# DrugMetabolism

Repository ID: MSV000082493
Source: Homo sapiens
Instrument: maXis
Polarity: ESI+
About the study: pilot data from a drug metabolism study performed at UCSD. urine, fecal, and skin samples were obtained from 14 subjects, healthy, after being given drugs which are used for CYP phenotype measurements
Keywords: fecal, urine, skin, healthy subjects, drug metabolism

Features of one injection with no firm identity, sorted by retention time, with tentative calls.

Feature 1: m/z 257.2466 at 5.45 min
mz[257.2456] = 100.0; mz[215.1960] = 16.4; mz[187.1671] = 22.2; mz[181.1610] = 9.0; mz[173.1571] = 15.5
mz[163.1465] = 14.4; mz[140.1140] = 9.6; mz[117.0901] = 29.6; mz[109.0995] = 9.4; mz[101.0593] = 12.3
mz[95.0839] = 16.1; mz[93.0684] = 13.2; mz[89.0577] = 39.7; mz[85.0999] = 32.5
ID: The ion is C16H33O2+.

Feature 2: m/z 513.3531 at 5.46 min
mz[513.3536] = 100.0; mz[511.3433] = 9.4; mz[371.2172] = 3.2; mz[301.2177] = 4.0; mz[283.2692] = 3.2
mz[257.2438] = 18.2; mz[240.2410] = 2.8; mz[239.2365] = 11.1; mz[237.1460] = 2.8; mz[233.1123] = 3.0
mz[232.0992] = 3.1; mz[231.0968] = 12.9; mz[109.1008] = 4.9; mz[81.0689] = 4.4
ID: Tentative composition C32H49O5+. This scan alone may not settle the call.

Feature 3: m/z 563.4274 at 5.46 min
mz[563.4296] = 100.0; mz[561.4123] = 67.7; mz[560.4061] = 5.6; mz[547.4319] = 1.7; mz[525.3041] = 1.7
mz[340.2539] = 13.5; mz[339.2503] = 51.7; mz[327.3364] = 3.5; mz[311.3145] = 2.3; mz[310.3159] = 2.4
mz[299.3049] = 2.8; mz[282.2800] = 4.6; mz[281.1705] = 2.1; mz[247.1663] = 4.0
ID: Ion C32H60NaO6+, likely [M+Na]+ of C32H60O6; structure open.

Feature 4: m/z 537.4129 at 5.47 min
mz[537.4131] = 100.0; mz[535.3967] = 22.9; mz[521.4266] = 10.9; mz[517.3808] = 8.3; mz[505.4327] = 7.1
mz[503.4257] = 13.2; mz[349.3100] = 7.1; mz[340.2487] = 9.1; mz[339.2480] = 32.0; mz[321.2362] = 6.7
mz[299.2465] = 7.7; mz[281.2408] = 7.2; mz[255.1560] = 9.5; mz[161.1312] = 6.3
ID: Tentative composition C30H58NaO6+. This ion alone may not settle the call.

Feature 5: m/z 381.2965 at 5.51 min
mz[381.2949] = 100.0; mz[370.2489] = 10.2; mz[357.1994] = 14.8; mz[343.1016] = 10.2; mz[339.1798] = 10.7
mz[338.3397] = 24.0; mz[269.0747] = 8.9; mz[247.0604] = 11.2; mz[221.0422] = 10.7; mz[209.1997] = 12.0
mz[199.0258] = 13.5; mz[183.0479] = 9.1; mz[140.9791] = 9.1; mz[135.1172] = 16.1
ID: The ion is C21H42NaO4+. This ion alone may not settle the call.

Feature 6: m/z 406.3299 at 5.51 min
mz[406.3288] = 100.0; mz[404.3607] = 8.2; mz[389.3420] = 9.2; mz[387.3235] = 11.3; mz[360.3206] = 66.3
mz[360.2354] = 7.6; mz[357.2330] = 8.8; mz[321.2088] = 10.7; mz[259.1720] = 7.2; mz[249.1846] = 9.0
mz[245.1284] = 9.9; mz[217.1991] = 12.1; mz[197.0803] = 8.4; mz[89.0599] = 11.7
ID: The ion is C25H44NO3+.

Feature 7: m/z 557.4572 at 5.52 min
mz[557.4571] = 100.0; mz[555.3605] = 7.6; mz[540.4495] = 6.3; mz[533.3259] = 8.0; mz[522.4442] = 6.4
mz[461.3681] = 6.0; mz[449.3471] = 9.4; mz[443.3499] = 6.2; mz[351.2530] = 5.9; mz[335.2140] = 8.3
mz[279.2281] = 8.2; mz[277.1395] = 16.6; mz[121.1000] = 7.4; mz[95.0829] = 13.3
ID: Tentative composition C36H61O4+. This scan alone may not settle the call.

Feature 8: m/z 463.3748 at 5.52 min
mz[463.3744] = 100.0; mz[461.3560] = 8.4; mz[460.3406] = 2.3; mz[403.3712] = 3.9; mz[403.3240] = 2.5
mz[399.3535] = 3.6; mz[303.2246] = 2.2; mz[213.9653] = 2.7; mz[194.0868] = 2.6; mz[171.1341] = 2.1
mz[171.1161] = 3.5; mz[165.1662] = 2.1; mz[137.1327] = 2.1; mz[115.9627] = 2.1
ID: Tentative composition C29H51O4+. This scan alone may not settle the call.

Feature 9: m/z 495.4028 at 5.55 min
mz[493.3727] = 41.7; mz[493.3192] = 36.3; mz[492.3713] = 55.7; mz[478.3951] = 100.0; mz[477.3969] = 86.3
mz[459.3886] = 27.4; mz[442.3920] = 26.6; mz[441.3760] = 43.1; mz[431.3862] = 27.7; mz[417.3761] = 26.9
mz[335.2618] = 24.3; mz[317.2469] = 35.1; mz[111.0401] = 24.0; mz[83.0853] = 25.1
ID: Tentative composition C30H55O5+. Much of the strong signal is not assigned to this ion.

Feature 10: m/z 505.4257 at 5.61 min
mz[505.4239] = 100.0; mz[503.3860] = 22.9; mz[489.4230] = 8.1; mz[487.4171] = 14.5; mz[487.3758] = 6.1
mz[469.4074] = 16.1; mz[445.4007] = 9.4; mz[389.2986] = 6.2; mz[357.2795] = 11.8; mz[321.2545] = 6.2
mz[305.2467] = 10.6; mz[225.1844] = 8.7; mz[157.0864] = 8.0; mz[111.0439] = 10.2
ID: Tentative composition C32H57O4+. This scan alone may not settle the call.

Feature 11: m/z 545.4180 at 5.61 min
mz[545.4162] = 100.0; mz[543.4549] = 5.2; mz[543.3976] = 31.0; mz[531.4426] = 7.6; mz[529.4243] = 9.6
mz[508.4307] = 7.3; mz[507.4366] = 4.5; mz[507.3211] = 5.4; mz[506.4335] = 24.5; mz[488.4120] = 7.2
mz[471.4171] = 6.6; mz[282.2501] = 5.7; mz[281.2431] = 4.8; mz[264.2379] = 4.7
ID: Losses from the precursor: C2H2O3 to 471.4171. Formula: undetermined. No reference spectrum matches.

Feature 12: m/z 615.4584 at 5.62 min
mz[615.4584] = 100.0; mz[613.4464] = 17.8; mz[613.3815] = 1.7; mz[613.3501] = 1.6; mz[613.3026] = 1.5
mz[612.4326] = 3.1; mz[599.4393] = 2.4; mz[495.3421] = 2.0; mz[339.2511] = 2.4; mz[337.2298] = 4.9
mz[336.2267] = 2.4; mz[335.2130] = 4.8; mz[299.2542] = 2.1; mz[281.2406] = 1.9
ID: Tentative composition C38H63O6+. This scan alone may not settle the call.

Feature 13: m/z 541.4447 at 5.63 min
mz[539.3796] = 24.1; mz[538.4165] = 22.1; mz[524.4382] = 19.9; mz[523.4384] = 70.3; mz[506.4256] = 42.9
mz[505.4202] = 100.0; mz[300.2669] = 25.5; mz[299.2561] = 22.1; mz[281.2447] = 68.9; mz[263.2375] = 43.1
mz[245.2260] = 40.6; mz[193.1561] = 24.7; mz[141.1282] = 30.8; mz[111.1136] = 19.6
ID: Tentative composition C32H61O6+. This scan alone may not settle the call.

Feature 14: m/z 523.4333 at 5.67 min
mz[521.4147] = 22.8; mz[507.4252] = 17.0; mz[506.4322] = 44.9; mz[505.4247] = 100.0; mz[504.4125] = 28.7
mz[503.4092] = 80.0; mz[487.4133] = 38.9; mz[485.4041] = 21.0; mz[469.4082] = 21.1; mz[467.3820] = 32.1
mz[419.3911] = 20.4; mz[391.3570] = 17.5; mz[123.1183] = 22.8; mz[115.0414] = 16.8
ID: Tentative composition C32H59O5+.

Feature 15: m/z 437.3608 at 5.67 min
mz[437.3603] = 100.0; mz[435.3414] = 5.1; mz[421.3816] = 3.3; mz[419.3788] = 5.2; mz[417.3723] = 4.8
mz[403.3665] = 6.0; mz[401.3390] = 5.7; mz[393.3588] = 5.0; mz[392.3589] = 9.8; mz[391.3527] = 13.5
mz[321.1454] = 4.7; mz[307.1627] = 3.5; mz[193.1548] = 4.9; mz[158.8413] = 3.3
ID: Tentative composition C27H49O4+.

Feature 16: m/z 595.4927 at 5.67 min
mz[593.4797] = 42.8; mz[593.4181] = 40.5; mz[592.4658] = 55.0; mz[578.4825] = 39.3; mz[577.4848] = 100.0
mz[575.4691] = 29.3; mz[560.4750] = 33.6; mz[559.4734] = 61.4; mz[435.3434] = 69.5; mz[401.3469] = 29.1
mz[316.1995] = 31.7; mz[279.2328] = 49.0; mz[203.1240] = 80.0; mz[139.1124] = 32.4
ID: Tentative composition C36H67O6+. This scan alone may not settle the call.

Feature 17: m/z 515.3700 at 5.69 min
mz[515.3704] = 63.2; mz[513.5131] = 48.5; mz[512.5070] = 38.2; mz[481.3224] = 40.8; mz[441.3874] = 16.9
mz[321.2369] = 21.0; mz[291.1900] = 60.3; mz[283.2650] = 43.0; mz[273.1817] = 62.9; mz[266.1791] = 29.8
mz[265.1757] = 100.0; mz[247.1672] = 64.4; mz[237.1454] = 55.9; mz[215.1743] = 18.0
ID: Tentative composition C32H51O5+. This scan alone may not settle the call. Much of the strong signal is not assigned to this ion.

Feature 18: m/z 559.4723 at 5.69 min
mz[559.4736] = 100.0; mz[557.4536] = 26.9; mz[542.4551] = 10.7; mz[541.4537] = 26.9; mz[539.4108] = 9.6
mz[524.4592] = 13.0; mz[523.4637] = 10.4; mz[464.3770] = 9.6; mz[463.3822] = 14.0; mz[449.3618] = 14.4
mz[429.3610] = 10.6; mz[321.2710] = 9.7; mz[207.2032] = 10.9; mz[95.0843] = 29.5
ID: Tentative composition C36H63O4+. This scan alone may not settle the call.

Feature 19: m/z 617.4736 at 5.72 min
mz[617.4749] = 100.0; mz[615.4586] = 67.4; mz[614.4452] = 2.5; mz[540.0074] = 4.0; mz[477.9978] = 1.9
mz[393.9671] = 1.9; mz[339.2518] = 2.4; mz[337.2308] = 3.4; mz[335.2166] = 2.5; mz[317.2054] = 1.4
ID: Ion C36H66NaO6+, likely [M+Na]+ of C36H66O6; structure open.

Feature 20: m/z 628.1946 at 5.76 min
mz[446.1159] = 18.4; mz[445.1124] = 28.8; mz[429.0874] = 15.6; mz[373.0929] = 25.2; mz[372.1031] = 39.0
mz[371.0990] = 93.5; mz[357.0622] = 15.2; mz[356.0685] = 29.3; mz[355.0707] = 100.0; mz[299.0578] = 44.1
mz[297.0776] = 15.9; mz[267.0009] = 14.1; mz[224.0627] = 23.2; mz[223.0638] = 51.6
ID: Reads as siloxane background ion.

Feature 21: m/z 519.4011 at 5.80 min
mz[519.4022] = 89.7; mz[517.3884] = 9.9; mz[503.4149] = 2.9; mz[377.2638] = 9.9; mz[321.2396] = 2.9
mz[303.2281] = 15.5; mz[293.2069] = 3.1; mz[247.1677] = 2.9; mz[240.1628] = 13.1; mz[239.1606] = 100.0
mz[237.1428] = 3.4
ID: Tentative composition C32H55O5+. This scan alone may not settle the call. Much of the strong signal is not assigned to this ion.

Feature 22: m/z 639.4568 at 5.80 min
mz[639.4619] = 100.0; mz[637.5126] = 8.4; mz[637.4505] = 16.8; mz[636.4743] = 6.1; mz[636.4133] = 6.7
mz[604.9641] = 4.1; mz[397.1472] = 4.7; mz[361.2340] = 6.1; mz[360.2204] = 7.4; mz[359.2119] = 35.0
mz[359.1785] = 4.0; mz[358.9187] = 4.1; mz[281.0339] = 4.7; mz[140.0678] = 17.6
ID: Tentative composition C38H64NaO6+. This scan alone may not settle the call.

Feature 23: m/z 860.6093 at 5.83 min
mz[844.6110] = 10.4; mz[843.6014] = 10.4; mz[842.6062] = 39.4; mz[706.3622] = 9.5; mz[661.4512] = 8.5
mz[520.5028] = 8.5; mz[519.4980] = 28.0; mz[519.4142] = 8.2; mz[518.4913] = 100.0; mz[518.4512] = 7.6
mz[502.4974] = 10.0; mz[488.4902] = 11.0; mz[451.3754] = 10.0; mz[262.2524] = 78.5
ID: A weak lead: Hex2Cer 34:2;O2, C46H85NO13, [M+H]+.
Peak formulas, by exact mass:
  843.6014 = C46H85NO12+•
  661.4512 = C35H65O11+
  518.4913 = C34H64NO2+
  502.4974 = C34H64NO+
  451.3754 = C28H51O4+
  262.2524 = C18H32N+

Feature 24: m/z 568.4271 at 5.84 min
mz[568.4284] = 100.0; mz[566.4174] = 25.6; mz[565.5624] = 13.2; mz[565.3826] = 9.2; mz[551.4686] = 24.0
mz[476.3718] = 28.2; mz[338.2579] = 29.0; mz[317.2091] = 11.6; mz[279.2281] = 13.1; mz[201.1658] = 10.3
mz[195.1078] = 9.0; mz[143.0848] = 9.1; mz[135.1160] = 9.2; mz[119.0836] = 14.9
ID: Low-mass fragments fit 143.0848 C11H11+, 135.1160 C10H15+. Formula: undetermined. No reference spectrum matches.

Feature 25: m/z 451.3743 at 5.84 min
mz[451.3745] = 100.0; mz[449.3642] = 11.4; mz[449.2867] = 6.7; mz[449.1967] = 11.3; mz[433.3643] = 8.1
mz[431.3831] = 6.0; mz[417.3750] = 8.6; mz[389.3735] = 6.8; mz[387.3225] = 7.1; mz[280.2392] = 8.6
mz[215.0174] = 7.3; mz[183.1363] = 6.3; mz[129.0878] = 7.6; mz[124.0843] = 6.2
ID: Losses from the precursor: H2O to 433.3643. Formula: undetermined. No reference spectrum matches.

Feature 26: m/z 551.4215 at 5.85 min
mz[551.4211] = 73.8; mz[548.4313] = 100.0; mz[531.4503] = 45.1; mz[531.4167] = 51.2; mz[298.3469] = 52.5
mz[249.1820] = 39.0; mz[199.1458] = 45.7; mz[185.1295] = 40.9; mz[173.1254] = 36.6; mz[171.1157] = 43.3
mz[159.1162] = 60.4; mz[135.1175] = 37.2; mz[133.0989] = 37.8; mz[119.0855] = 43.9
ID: Tentative composition C40H55O+.

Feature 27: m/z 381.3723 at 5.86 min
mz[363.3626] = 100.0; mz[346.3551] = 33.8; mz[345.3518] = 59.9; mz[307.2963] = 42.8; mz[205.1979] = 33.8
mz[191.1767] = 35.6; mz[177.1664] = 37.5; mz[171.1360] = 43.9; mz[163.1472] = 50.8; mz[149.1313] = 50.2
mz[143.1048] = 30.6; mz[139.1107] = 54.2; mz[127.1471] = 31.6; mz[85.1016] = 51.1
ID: Tentative composition C25H49O2+.
Peak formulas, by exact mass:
  363.3626 = C25H47O+ (H2O lost)
  345.3518 = C25H45+ (2 H2O lost)
  307.2963 = C21H39O+ (C4H10O lost)
  171.1360 = C10H19O2+
  163.1472 = C12H19+
  149.1313 = C11H17+
  143.1048 = C8H15O2+
  139.1107 = C9H15O+
  127.1471 = C9H19+
  85.1016 = C6H13+

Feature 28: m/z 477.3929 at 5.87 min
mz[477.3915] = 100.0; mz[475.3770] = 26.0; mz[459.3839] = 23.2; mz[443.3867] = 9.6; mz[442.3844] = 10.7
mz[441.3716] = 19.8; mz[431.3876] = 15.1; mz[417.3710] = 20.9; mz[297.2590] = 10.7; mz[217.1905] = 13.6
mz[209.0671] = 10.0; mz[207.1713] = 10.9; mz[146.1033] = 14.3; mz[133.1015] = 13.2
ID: The ion is C30H53O4+.

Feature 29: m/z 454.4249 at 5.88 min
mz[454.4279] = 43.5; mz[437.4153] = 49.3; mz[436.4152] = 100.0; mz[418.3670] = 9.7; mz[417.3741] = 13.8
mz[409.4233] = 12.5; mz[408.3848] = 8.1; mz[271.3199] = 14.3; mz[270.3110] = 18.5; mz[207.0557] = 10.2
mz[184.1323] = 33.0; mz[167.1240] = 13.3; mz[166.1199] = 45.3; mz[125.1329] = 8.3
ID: Tentative composition C28H56NO3+. This scan alone may not settle the call.
